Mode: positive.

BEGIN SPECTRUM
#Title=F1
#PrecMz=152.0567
82.0403 <3.9%>
84.0467 <5.4%>
87.0260 <5.4%>
98.9815 <4.3%>
102.0559 <5.7%>
107.0351 <8.0%> <C4H3N4+>
110.0348 <44.9%> <C4H4N3O+>
118.9209 <4.2%>
128.0444 <7.9%>
134.0496 <5.6%>
135.0307 <100.0%> <C5H3N4O+>
136.0139 <9.3%>
136.0345 <7.6%>
152.0565 <36.1%> <C5H6N5O+ (precursor)>
END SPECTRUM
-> Ion formula C5H6N5O+; adduct and structure open. Class: Imidazopyrimidines. A better scan would help confirm this. Confidence 0.98. tR 0.7 min.

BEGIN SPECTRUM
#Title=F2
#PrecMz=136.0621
82.0423 <6.7%>
91.0547 <4.2%>
92.0257 <14.8%>
94.0396 <6.7%> <C4H4N3+>
110.0357 <24.6%>
111.0389 <4.4%>
119.0362 <100.0%> <C5H3N4+>
120.0394 <8.6%>
136.0624 <38.2%> <C5H6N5+ (precursor)>
END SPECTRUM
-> Best ion formula, uncertain: C5H6N5+. The call may need more than this one scan. Confidence 0.60. tR 1.1 min.

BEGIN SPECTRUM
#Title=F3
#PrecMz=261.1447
83.0620 <7.5%>
84.0457 <100.0%>
84.0829 <2.3%>
85.0480 <3.3%>
86.0974 <74.1%> <C5H12N+>
87.0996 <4.7%>
101.0704 <3.9%>
102.0553 <22.4%> <C4H8NO2+>
120.0803 <6.8%> <C8H10N+>
129.0660 <16.8%> <C5H9N2O2+>
130.0541 <2.3%>
132.1024 <30.7%> <C6H14NO2+>
143.1181 <2.6%>
169.1332 <4.0%> <C9H17N2O+>
196.1424 <4.5%>
197.1282 <48.4%> <C10H17N2O2+>
198.1297 <3.4%>
242.1492 <13.6%>
243.1330 <5.4%>
END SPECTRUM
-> Likely formula C11H20N2O5 ([M+H]+, ion C11H21N2O5+). Class: Carboxylic acids and derivatives. Confidence 0.98. tR 1.6 min.
Ranked candidates for C11H20N2O5 [M+H]+: glutamylisoleucine, CCC(C)C(NC(=O)C(N)CCC(=O)O)C(=O)O, p=0.43; Glu-Leu, CC(C)CC(NC(=O)C(N)CCC(=O)O)C(=O)O, p=0.03; gamma-Glu-Ile, CCC(C)C(NC(=O)CCC(N)C(=O)O)C(=O)O, p=0.03; something else, p=0.51

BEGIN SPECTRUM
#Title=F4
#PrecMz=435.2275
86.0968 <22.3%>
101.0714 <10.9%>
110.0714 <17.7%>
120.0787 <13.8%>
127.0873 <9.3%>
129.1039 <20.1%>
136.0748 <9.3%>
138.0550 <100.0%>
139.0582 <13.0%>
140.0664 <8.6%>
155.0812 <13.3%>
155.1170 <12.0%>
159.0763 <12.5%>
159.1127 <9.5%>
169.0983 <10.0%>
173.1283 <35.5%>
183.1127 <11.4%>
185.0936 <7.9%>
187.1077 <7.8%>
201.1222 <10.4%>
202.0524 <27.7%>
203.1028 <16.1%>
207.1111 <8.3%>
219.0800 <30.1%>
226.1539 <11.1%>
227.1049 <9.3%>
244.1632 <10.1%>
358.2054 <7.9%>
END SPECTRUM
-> Small ions: 159.1127 C7H15N2O2+, 159.0763 C6H11N2O3+, 138.0550 C7H8NO2+, 127.0873 C6H11N2O+, 110.0714 C5H8N3+, 101.0714 C4H9N2O+, 86.0968 C5H12N+. tR 3.3 min.

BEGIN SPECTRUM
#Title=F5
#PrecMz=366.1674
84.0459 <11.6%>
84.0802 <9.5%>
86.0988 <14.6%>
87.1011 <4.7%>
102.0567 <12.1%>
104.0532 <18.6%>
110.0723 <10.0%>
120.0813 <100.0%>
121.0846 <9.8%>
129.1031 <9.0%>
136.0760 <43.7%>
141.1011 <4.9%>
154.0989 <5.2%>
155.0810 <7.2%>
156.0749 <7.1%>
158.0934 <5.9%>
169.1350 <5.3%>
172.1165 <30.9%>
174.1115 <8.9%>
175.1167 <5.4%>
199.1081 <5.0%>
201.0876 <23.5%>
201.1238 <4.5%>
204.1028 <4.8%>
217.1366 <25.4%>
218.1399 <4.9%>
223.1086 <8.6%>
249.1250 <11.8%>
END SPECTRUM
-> Small ions: 136.0760 C8H10NO+, 129.1031 C6H13N2O+, 120.0813 C8H10N+. tR 3.3 min.

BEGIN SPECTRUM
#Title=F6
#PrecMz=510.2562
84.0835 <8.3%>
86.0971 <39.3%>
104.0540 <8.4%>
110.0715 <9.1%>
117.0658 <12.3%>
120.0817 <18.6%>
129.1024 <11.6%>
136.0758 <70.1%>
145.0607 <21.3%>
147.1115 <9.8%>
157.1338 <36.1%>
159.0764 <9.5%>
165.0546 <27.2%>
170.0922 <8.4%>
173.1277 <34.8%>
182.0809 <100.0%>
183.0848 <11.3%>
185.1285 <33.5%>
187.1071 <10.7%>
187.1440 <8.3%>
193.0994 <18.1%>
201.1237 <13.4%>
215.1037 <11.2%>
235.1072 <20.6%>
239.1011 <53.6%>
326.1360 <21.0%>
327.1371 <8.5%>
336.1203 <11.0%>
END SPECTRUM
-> Small ions: 159.0764 C6H11N2O3+, 157.1338 C8H17N2O+, 145.0607 C5H9N2O3+, 136.0758 C8H10NO+, 129.1024 C6H13N2O+, 117.0658 C4H9N2O2+, 110.0715 C5H8N3+, 86.0971 C5H12N+. Tentative formulas, best first: C23H36N5O8+, score 0.11. tR 3.4 min.

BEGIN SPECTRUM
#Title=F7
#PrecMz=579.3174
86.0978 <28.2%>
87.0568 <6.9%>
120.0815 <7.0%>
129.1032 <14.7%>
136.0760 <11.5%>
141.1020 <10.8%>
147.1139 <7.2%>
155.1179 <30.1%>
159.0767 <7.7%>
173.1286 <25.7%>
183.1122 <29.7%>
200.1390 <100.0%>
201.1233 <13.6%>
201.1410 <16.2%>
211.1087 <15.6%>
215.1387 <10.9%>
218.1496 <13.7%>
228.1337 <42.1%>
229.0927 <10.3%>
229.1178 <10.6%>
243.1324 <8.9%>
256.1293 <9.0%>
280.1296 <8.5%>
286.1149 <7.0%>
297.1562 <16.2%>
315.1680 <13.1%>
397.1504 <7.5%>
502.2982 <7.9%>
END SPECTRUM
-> Small ions: 173.1286 C8H17N2O2+, 159.0767 C6H11N2O3+, 155.1179 C8H15N2O+, 136.0760 C8H10NO+, 120.0815 C8H10N+. tR 3.5 min.

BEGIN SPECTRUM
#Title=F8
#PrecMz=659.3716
86.0972 <14.0%> <C5H12N+>
101.0724 <6.7%>
136.0760 <6.2%> <C8H10NO+>
169.0968 <7.3%> <C8H13N2O2+>
185.1653 <14.8%> <C10H21N2O+>
186.1236 <57.8%> <C8H16N3O2+>
187.1116 <5.7%> <C13H15O+>
201.0873 <5.8%> <C8H13N2O4+>
201.1233 <10.3%> <C9H17N2O3+>
203.1028 <5.6%> <C8H15N2O4+>
213.0886 <5.7%> <C10H9N6+>
213.1580 <12.7%>
214.1185 <100.0%> <C9H16N3O3+>
215.1255 <10.4%> <C7H15N6O2+>
216.0988 <33.9%>
217.0805 <15.9%>
228.1346 <16.7%> <C10H18N3O3+>
229.1200 <6.3%> <C11H13N6+>
234.1081 <16.2%>
243.1335 <6.2%>
244.0913 <6.1%>
299.2092 <9.4%> <C14H27N4O3+>
327.2029 <83.4%>
328.2056 <18.6%>
333.1778 <9.2%> <C13H25N4O6+>
341.2213 <11.1%> <C17H25N8+>
426.2701 <19.1%> <C19H40NO9+>
427.2724 <5.9%>
END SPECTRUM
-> Best ion formula, uncertain: C28H51N8O10+. Confidence 0.51. tR 3.6 min.

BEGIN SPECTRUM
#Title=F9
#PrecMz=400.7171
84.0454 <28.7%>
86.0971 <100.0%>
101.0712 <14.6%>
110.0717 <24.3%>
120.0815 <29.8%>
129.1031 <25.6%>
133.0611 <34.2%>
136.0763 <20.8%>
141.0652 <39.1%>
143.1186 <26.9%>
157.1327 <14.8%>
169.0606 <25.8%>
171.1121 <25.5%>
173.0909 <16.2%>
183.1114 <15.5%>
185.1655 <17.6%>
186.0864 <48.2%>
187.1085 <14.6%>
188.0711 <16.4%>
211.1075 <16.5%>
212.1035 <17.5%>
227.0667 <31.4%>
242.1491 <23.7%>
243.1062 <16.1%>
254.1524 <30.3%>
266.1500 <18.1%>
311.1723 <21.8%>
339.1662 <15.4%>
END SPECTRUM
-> Small ions: 143.1186 C7H15N2O+, 136.0763 C8H10NO+, 129.1031 C6H13N2O+, 120.0815 C8H10N+, 110.0717 C5H8N3+, 101.0712 C4H9N2O+, 86.0971 C5H12N+. tR 3.6 min.

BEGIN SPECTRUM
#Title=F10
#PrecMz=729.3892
86.0974 <17.4%> <C5H12N+>
200.1402 <40.3%> <C9H18N3O2+>
201.1238 <12.4%> <C9H17N2O3+>
227.0655 <12.0%> <C7H9N5O4+•>
228.1338 <83.3%> <C8H16N6O2+•>
229.1413 <15.6%> <C8H17N6O2+>
242.1504 <99.3%> <C11H20N3O3+>
243.1090 <38.2%>
243.1513 <11.8%>
244.0923 <36.6%> <C7H12N6O4+•>
261.1190 <49.5%> <C7H15N7O4+•>
285.1558 <71.9%>
286.1588 <13.3%>
311.1723 <11.7%> <C14H23N4O4+>
313.1850 <12.9%> <C10H21N10O2+>
328.1958 <17.2%>
339.1670 <18.3%>
356.1934 <100.0%>
357.1850 <33.2%>
370.2065 <21.1%>
374.2048 <33.0%>
424.2545 <11.6%> <C19H38NO9+>
452.2498 <15.8%> <C20H38NO10+>
469.2763 <27.3%> <C20H41N2O10+>
502.2637 <21.9%> <C20H36N7O8+>
597.3368 <19.6%> <C26H45N8O8+>
712.3679 <12.5%>
729.3880 <47.7%> <C30H53N10O11+ (precursor)>
END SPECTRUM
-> Best ion formula, uncertain: C30H53N10O11+. Confidence 0.55. tR 3.6 min.

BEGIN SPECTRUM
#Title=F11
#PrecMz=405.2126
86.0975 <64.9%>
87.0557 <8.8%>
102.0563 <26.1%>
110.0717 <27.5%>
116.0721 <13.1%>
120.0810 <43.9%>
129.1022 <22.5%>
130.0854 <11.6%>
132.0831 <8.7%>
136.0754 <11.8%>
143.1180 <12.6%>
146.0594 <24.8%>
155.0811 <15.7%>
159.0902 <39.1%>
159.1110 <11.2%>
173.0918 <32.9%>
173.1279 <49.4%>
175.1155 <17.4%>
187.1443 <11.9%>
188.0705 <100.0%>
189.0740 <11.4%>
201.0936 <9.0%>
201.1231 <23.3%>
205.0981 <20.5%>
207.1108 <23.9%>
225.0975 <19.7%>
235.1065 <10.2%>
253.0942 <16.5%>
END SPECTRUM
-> Small ions: 143.1180 C7H15N2O+, 129.1022 C6H13N2O+, 120.0810 C8H10N+, 110.0717 C5H8N3+, 87.0557 C3H7N2O+. tR 3.7 min.

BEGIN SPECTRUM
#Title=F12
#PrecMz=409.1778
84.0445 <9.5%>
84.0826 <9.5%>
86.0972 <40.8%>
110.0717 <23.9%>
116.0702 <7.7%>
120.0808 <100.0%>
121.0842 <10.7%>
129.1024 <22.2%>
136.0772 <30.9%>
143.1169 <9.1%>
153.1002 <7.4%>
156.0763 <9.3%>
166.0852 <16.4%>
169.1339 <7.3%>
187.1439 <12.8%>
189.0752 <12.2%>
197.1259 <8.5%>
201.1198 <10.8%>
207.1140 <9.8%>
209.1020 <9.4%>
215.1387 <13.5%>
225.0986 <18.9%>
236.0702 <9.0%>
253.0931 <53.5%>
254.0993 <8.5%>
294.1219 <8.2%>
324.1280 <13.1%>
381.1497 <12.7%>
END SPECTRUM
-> Small ions: 169.1339 C9H17N2O+, 129.1024 C6H13N2O+, 120.0808 C8H10N+, 110.0717 C5H8N3+, 84.0445 C4H6NO+. tR 3.7 min.

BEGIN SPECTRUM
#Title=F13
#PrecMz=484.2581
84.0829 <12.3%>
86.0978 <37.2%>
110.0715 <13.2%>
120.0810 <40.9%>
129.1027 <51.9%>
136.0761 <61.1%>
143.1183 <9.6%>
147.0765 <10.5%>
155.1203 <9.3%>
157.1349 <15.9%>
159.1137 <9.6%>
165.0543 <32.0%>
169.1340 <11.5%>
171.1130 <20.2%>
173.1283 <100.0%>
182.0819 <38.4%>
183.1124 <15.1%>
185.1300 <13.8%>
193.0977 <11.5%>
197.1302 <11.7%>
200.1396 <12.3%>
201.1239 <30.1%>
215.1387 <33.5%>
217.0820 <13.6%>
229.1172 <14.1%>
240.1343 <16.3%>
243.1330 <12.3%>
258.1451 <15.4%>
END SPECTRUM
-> Small ions: 171.1130 C8H15N2O2+, 169.1340 C9H17N2O+, 159.1137 C7H15N2O2+, 147.0765 C5H11N2O3+, 143.1183 C7H15N2O+, 136.0761 C8H10NO+, 129.1027 C6H13N2O+, 120.0810 C8H10N+, 110.0715 C5H8N3+. tR 3.7 min.

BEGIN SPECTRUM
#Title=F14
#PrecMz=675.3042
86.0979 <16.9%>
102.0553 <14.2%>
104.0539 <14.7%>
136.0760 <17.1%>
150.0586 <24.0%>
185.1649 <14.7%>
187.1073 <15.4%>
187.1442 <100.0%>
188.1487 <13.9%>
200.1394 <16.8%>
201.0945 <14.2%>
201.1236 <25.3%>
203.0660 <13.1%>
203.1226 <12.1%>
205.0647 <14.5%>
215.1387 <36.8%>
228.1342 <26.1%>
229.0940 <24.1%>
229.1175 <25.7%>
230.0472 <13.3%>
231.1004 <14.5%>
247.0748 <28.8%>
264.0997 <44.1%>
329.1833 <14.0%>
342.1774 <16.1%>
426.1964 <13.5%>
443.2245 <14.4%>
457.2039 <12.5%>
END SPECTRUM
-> Small ions: 136.0760 C8H10NO+, 102.0553 C4H8NO2+. tR 3.8 min.

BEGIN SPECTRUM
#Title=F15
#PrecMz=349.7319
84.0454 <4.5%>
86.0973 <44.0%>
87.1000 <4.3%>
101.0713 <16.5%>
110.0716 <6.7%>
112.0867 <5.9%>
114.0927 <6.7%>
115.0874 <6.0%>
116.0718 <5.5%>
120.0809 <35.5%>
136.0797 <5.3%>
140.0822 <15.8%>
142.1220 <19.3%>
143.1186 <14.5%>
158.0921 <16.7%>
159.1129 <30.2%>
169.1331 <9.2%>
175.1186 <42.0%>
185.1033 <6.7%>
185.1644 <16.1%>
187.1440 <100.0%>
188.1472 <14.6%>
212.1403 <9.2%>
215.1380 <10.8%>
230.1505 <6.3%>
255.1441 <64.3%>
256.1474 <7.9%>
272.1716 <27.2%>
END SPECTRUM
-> Small ions: 143.1186 C7H15N2O+, 140.0822 C6H10N3O+, 120.0809 C8H10N+, 115.0874 C5H11N2O+, 112.0867 C5H10N3+, 110.0716 C5H8N3+, 101.0713 C4H9N2O+. tR 3.8 min.

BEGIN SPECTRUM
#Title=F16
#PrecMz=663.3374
86.0974 <9.9%> <C5H12N+>
102.0557 <9.2%> <C4H8NO2+>
104.0536 <10.6%> <C4H10NS+>
120.0661 <9.5%> <C4H10NO3+>
158.0998 <14.1%> <C8H16NS+>
173.0917 <16.3%> <C7H13N2O3+>
185.1280 <10.6%>
191.1030 <12.0%> <C7H15N2O4+>
201.1234 <14.8%> <C9H17N2O3+>
203.1213 <96.5%> <C9H19N2OS+>
204.1227 <8.2%>
215.1385 <23.3%>
229.1184 <21.9%> <C10H17N2O4+>
231.1157 <74.2%>
232.1201 <10.5%>
243.1334 <27.2%> <C9H17N5O3+•>
286.1754 <8.7%>
314.1721 <11.6%> <C14H24N3O5+>
342.2028 <13.0%> <C16H28N3O5+>
360.1585 <100.0%>
361.1624 <16.4%>
362.1573 <7.8%>
445.2457 <11.0%>
473.2434 <19.8%>
474.2440 <8.4%>
544.2800 <14.1%> <C24H42N5O7S+>
645.3254 <8.8%>
663.3345 <7.8%> <C28H51N6O10S+ (precursor)>
END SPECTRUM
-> Best ion formula, uncertain: C28H51N6O10S+. Confidence 0.56. tR 3.8 min.
Ranked candidates for C28H50N6O10S [M+H]+: CCC(C)C(NC(=O)C(N)CC(=O)O)C(=O)NC(CCSC)C(=O)NC(C(=O)NC(C(=O)NC(CO)C(=O)O)C(C)C)C(C)C (in silico), p=0.11; something else, p=0.89

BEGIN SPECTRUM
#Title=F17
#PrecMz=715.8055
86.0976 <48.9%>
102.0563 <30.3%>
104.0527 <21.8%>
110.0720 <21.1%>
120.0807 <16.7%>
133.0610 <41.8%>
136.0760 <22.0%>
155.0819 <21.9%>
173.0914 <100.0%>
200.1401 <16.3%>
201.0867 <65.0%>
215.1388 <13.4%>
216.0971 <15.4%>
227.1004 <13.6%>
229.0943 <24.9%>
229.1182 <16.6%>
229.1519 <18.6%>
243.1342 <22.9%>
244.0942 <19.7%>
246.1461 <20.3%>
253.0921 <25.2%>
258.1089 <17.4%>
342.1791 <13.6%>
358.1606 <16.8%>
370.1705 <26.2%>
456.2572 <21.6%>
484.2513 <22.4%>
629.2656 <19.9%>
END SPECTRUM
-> Small ions: 155.0819 C7H11N2O2+, 136.0760 C8H10NO+, 120.0807 C8H10N+, 110.0720 C5H8N3+. tR 3.9 min.

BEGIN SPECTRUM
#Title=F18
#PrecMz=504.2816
86.0975 <95.5%> <C5H12N+>
104.0532 <20.7%>
120.0808 <85.9%> <C8H10N+>
136.0753 <50.9%> <C8H10NO+>
159.0907 <27.6%>
166.0874 <20.1%> <C9H12NO2+>
169.1340 <29.2%> <C9H17N2O+>
171.1133 <21.8%> <C8H15N2O2+>
173.1274 <75.3%>
185.1647 <34.8%> <C10H21N2O+>
187.1075 <24.3%> <C8H15N2O3+>
187.1433 <49.2%>
188.0713 <100.0%> <C11H10NO2+>
197.1278 <36.7%> <C8H15N5O+•>
200.1397 <47.8%> <C9H18N3O2+>
201.1230 <64.9%> <C9H17N2O3+>
205.0977 <83.9%> <C11H13N2O2+>
213.1584 <32.9%>
215.1377 <49.9%>
217.1367 <52.4%>
227.1759 <23.1%> <C12H23N2O2+>
228.1333 <32.6%>
229.1181 <23.0%> <C10H17N2O4+>
229.1532 <46.3%>
233.1652 <23.1%> <C14H21N2O+>
243.1331 <54.2%> <C9H17N5O3+•>
277.1167 <23.4%> <C12H15N5O3+•>
304.1667 <22.5%> <C16H22N3O3+>
END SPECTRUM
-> Best ion formula, uncertain: C25H38N5O6+. Confidence 0.78. tR 4.1 min.

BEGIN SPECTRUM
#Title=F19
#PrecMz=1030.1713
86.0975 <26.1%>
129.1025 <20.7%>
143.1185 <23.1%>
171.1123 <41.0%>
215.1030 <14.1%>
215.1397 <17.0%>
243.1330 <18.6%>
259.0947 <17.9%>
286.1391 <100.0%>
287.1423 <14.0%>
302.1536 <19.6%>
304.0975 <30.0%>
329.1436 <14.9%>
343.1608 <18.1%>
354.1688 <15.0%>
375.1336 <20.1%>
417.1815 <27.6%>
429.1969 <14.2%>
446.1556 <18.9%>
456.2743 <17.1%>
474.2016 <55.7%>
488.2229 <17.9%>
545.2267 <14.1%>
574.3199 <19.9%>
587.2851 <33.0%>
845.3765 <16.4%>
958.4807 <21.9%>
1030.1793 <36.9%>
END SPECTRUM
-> Small ions: 143.1185 C7H15N2O+, 129.1025 C6H13N2O+. tR 4.4 min.

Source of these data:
Source: Kyphosus hawaiiensis
Acquired on: maXis
Preparation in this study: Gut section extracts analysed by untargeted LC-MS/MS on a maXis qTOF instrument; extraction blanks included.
Sample: setting: farmed; treatment: Sargassum diet; material: hindgut
Data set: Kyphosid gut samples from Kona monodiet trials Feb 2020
